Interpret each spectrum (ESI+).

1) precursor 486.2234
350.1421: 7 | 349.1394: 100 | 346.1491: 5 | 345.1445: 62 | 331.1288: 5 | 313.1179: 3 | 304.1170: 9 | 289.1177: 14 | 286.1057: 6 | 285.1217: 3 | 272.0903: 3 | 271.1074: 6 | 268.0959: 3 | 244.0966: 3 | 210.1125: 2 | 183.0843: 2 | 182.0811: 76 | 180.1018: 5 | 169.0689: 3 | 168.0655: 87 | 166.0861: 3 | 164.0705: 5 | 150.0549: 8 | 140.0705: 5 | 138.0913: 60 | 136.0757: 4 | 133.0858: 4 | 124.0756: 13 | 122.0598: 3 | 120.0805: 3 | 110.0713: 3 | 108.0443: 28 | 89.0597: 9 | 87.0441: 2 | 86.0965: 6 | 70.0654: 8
Small ions: 89.0597 C4H9O2+, 86.0965 C5H12N+, 70.0654 C4H8N+. Tentative formulas, best first: C23H37NO8P+, score 0.44; C25H32N3O7+, score 0.08. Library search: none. RT = 3.6 min

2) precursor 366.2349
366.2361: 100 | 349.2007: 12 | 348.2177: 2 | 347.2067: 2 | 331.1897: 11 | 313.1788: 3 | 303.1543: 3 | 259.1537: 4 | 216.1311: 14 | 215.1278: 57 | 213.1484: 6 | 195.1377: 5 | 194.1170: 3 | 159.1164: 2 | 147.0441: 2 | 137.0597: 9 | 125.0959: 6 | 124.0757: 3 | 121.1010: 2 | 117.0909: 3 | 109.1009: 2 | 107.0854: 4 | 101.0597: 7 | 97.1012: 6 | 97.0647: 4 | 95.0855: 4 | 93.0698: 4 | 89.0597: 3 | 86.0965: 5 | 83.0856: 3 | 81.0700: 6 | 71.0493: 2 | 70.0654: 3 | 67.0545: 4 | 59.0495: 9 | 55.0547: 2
Small ions: 124.0757 C7H10NO+, 107.0854 C8H11+, 97.1012 C7H13+, 95.0855 C7H11+, 93.0698 C7H9+, 86.0965 C5H12N+, 81.0700 C6H9+, 70.0654 C4H8N+, 67.0545 C5H7+, 59.0495 C3H7O+. No confident formula. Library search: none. RT = 3.7 min

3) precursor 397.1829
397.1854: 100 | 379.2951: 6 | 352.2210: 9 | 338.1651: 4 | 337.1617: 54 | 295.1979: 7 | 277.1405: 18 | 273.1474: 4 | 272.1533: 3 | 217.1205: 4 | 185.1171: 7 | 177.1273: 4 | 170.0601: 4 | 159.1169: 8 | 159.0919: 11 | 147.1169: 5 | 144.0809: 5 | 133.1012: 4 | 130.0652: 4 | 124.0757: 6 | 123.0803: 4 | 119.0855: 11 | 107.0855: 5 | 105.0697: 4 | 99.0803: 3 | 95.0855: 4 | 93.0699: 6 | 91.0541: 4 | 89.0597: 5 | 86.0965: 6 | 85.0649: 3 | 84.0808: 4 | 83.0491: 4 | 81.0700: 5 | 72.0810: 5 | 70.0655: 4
Losses from the precursor: C2H4O2 to 337.1617. Small ions: 159.1169 C12H15+, 159.0919 C10H11N2+, 147.1169 C11H15+, 144.0809 C10H10N+, 130.0652 C9H8N+, 119.0855 C9H11+, 107.0855 C8H11+, 105.0697 C8H9+, 95.0855 C7H11+, 93.0699 C7H9+, 91.0541 C7H7+, 89.0597 C4H9O2+, 86.0965 C5H12N+, 85.0649 C5H9O+, 84.0808 C5H10N+, 81.0700 C6H9+, 72.0810 C4H10N+, 70.0655 C4H8N+. Possible markers: 159.0919 (tryptophan immonium). No confident formula. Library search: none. RT = 3.7 min

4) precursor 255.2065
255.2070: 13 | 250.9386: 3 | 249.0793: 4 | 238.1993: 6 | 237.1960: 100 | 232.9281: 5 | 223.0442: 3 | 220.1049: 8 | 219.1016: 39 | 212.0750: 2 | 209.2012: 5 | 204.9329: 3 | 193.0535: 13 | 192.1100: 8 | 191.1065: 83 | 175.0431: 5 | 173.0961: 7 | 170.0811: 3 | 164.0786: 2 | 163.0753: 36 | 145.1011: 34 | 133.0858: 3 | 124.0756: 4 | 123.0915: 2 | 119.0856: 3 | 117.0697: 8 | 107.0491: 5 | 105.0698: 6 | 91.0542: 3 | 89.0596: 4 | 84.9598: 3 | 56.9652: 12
Ion formula probably C14H27N2O2+. Much of the strong signal is not assigned to this ion. RT = 3.8 min

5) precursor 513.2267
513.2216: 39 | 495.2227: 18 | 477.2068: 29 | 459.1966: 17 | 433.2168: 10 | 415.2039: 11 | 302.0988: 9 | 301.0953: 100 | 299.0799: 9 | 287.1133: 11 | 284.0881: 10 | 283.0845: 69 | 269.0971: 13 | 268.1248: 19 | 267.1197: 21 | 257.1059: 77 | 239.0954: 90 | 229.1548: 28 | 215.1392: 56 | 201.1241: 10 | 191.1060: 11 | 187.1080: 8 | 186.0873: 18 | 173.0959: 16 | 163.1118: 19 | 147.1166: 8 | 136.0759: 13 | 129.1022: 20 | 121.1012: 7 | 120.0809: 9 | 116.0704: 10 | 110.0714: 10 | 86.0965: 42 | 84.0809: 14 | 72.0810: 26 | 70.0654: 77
Losses from the precursor: 2 H2O to 477.2068, 3 H2O to 459.1966. Small ions: 163.1118 C11H15O+, 147.1166 C11H15+, 136.0759 C8H10NO+, 121.1012 C9H13+, 120.0809 C8H10N+, 116.0704 C5H10NO2+, 86.0965 C5H12N+, 84.0809 C5H10N+, 72.0810 C4H10N+, 70.0654 C4H8N+. Possible markers: 86.0965 (leucine or isoleucine immonium), 70.0654 (proline immonium). No confident formula. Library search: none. RT = 2.6 min

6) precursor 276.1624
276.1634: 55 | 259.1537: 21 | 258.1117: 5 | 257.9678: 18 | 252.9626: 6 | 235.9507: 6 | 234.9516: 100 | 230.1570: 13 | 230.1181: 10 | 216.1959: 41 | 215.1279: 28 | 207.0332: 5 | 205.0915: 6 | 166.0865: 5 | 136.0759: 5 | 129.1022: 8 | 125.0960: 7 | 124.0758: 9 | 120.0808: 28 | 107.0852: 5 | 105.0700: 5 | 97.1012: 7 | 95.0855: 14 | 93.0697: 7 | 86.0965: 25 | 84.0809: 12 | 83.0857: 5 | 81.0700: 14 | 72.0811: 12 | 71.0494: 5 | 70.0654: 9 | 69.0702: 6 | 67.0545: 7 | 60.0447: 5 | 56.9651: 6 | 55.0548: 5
Losses from the precursor: CH2O2 to 230.1570. Small ions: 97.1012 C7H13+, 95.0855 C7H11+, 86.0965 C5H12N+, 84.0809 C5H10N+, 83.0857 C6H11+, 81.0700 C6H9+, 72.0811 C4H10N+, 70.0654 C4H8N+, 69.0702 C5H9+, 67.0545 C5H7+, 60.0447 C2H6NO+. Possible markers: 86.0965 (leucine or isoleucine immonium). No confident formula. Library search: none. RT = 3.5 min

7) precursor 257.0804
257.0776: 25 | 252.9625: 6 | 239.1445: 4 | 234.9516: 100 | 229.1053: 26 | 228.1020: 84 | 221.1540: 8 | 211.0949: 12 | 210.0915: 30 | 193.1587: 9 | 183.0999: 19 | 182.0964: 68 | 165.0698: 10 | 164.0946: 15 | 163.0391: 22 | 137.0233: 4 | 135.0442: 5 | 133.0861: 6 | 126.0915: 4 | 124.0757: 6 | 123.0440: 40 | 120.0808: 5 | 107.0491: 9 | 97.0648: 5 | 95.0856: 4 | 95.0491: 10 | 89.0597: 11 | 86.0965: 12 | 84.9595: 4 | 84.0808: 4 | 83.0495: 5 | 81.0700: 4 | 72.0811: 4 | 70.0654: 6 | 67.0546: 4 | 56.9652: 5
Small ions: 89.0597 C4H9O2+, 86.0965 C5H12N+, 70.0654 C4H8N+. No confident formula. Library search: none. RT = 3.6 min

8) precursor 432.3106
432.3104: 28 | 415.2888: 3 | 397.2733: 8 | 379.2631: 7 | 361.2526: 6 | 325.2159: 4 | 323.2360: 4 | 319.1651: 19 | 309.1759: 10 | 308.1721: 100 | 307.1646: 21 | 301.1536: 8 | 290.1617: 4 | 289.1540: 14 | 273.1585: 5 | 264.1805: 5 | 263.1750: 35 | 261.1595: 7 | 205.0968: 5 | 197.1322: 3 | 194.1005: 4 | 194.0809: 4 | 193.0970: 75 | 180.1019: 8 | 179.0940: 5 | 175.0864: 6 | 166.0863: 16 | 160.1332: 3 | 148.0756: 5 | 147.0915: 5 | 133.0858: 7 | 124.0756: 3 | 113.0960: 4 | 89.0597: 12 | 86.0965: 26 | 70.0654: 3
Ion formula probably C26H42NO4+. This scan alone may not settle the call. Much of the strong signal is not assigned to this ion. RT = 3.8 min

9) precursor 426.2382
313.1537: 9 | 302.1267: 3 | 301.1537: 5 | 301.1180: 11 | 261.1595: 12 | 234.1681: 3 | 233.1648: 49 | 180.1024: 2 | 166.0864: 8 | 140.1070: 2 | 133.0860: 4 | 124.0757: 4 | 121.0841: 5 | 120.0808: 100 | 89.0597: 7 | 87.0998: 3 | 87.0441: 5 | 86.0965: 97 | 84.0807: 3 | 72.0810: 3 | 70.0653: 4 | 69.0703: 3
[M+H]+ of C24H31N3O4; a weak lead is Leu-Phe-Phe, CC(C)CC(N)C(=O)NC(Cc1ccccc1)C(=O)NC(Cc1ccccc1)C(=O)O or something close to it. Class: Polypeptides. RT = 3.7 min.
Assigned peaks: m/z 70.0653 C4H8N+ | m/z 86.0965 C5H12N+ | m/z 87.0441 C4H7O2+ | m/z 120.0808 C8H10N+ | m/z 124.0757 C7H10NO+ | m/z 166.0864 C9H12NO2+ | m/z 233.1648 C14H21N2O+ | m/z 261.1595 C15H21N2O2+ | m/z 301.1180 C16H17N2O4+ | m/z 301.1537 C17H21N2O3+ | m/z 313.1537 C18H21N2O3+
Chance of each structure for C24H31N3O4 [M+H]+: Phe-Leu-Phe, CC(C)CC(NC(=O)C(N)Cc1ccccc1)C(=O)NC(Cc1ccccc1)C(=O)O (0.25) | Leu-Phe-Phe, CC(C)CC(N)C(=O)NC(Cc1ccccc1)C(=O)NC(Cc1ccccc1)C(=O)O (0.14) | Phe-Phe-Leu, CC(C)CC(NC(=O)C(Cc1ccccc1)NC(=O)C(N)Cc1ccccc1)C(=O)O (0.04) | Phe-Ile-Phe, CCC(C)C(NC(=O)C(N)Cc1ccccc1)C(=O)NC(Cc1ccccc1)C(=O)O (0.03) | something else (0.54)

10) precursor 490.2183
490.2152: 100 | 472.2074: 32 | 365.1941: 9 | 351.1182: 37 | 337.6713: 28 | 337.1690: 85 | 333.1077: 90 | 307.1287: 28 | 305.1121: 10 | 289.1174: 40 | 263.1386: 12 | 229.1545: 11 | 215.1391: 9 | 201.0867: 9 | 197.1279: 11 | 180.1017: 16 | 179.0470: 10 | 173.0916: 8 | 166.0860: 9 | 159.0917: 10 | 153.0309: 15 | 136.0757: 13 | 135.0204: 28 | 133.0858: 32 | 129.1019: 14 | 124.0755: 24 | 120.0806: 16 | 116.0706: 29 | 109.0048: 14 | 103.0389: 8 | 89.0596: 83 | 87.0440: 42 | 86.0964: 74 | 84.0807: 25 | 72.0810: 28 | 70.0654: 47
Losses from the precursor: H2O to 472.2074. Small ions: 173.0916 C7H13N2O3+, 159.0917 C10H11N2+, 120.0806 C8H10N+, 116.0706 C5H10NO2+, 103.0389 C4H7O3+, 89.0596 C4H9O2+, 87.0440 C4H7O2+, 86.0964 C5H12N+, 84.0807 C5H10N+, 72.0810 C4H10N+, 70.0654 C4H8N+. Possible markers: 120.0806 (phenylalanine immonium), 89.0596 (polyethylene glycol unit), 86.0964 (leucine or isoleucine immonium). Tentative formulas, best first: C24H32N3O8+, score 0.45. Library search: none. RT = 3.1 min

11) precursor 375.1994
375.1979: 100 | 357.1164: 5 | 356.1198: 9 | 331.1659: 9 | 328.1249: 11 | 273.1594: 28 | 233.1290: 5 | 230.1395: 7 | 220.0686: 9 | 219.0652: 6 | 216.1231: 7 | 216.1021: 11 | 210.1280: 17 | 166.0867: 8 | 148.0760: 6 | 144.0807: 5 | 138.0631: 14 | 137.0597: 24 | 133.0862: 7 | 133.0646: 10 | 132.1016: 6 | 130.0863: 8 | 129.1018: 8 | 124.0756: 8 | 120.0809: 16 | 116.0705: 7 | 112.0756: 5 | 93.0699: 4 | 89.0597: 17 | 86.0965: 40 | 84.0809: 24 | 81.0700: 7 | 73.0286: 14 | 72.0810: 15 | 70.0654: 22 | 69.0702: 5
Small ions: 144.0807 C10H10N+, 130.0863 C6H12NO2+, 120.0809 C8H10N+, 116.0705 C5H10NO2+, 93.0699 C7H9+, 89.0597 C4H9O2+, 86.0965 C5H12N+, 84.0809 C5H10N+, 81.0700 C6H9+, 73.0286 C3H5O2+, 72.0810 C4H10N+, 70.0654 C4H8N+, 69.0702 C5H9+. Possible markers: 120.0809 (phenylalanine immonium), 89.0597 (polyethylene glycol unit), 84.0809 (lysine or pipecolate immonium). No confident formula. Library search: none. RT = 3.4 min

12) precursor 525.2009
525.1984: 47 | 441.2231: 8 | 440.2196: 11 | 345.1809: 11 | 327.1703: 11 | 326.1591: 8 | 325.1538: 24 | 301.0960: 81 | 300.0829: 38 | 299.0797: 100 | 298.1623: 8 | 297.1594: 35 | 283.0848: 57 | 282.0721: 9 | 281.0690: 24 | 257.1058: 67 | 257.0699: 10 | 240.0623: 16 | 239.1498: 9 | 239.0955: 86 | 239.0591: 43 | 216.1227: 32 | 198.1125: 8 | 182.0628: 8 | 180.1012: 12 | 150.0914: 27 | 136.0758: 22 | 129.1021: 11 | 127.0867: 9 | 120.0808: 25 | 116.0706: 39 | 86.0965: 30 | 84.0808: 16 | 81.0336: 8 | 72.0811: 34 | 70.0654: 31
Small ions: 150.0914 C9H12NO+, 136.0758 C8H10NO+, 127.0867 C6H11N2O+, 120.0808 C8H10N+, 116.0706 C5H10NO2+, 86.0965 C5H12N+, 84.0808 C5H10N+, 81.0336 C5H5O+, 72.0811 C4H10N+, 70.0654 C4H8N+. Possible markers: 136.0758 (tyrosine immonium), 120.0808 (phenylalanine immonium), 86.0965 (leucine or isoleucine immonium). No confident formula. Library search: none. RT = 2.6 min

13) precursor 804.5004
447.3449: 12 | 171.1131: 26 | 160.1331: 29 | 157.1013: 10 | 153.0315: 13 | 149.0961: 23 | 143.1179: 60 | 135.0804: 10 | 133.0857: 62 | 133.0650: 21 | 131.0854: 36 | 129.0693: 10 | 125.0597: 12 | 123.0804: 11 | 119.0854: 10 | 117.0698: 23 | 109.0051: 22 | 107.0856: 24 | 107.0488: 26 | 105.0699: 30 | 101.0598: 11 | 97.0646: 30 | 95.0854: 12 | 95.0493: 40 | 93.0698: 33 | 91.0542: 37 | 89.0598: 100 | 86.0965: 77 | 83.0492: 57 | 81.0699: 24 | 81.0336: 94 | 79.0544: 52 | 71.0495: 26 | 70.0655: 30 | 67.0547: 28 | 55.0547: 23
Small ions: 157.1013 C12H13+, 149.0961 C10H13O+, 131.0854 C10H11+, 129.0693 C10H9+, 125.0597 C7H9O2+, 119.0854 C9H11+, 117.0698 C9H9+, 107.0856 C8H11+, 105.0699 C8H9+, 101.0598 C5H9O2+, 95.0854 C7H11+, 95.0493 C6H7O+, 93.0698 C7H9+, 91.0542 C7H7+, 89.0598 C4H9O2+, 86.0965 C5H12N+, 83.0492 C5H7O+, 81.0699 C6H9+, 81.0336 C5H5O+, 79.0544 C6H7+, 71.0495 C4H7O+, 70.0655 C4H8N+, 67.0547 C5H7+, 55.0547 C4H7+. Possible markers: 91.0542 (benzyl or tropylium), 89.0598 (polyethylene glycol unit), 86.0965 (leucine or isoleucine immonium). No confident formula. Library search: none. RT = 2.9 min

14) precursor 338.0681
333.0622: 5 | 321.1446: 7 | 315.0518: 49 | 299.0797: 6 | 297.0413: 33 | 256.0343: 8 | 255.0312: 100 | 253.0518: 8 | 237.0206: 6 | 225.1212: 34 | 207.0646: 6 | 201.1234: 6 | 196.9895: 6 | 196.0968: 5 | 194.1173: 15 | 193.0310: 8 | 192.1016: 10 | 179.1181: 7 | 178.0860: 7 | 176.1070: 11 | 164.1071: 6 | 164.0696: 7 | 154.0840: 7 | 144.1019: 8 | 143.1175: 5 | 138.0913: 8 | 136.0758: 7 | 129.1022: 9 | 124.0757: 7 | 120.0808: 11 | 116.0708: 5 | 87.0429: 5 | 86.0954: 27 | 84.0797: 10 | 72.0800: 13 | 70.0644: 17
Small ions: 164.1071 C10H14NO+, 136.0758 C8H10NO+, 120.0808 C8H10N+, 116.0708 C5H10NO2+, 72.0800 C4H10N+, 70.0644 C4H8N+. Possible markers: 70.0644 (proline immonium). No confident formula. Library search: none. RT = 2.7 min

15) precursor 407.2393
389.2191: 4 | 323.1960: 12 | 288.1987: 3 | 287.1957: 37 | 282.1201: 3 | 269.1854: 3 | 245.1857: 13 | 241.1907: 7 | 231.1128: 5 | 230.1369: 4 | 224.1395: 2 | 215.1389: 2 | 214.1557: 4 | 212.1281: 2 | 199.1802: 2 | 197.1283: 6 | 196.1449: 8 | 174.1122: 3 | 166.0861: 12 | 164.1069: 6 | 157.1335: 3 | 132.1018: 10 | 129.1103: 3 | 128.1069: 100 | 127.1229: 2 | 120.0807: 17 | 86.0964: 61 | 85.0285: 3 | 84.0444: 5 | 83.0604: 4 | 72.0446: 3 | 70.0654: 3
Losses from the precursor: C6H10O5 to 245.1857. Small ions: 120.0807 C8H10N+, 86.0964 C5H12N+. Possible markers: 120.0807 (phenylalanine immonium), 86.0964 (leucine or isoleucine immonium). Tentative formulas, best first: C18H35N2O8+, score 0.10. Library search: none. RT = 3.0 min

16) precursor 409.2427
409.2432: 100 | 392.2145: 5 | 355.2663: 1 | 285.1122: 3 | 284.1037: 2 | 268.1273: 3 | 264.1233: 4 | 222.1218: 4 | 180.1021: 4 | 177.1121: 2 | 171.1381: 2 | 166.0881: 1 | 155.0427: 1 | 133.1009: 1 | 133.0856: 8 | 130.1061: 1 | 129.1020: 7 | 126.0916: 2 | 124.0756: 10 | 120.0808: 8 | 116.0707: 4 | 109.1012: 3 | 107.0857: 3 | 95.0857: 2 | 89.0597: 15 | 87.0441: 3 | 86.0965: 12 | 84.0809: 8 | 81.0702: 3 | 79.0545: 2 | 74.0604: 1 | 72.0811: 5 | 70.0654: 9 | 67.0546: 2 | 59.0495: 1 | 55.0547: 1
Small ions: 171.1381 C10H19O2+, 126.0916 C7H12NO+, 120.0808 C8H10N+, 116.0707 C5H10NO2+, 109.1012 C8H13+, 107.0857 C8H11+, 95.0857 C7H11+, 89.0597 C4H9O2+, 87.0441 C4H7O2+, 86.0965 C5H12N+, 84.0809 C5H10N+, 81.0702 C6H9+, 79.0545 C6H7+, 74.0604 C3H8NO+, 72.0811 C4H10N+, 70.0654 C4H8N+, 67.0546 C5H7+, 59.0495 C3H7O+, 55.0547 C4H7+. Possible markers: 120.0808 (phenylalanine immonium), 89.0597 (polyethylene glycol unit), 86.0965 (leucine or isoleucine immonium). Tentative formulas, best first: C20H33N4O5+, score 0.42. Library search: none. RT = 3.7 min

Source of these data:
Organism: Homo sapiens
Acquired on: Q Exactive
Study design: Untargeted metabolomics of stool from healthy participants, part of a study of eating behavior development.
Method: C18 RP-UHPLC, Q Exactive, positive mode
Material: stool
Clinical group: healthy
Extract: ethanol-water (9:1)
Data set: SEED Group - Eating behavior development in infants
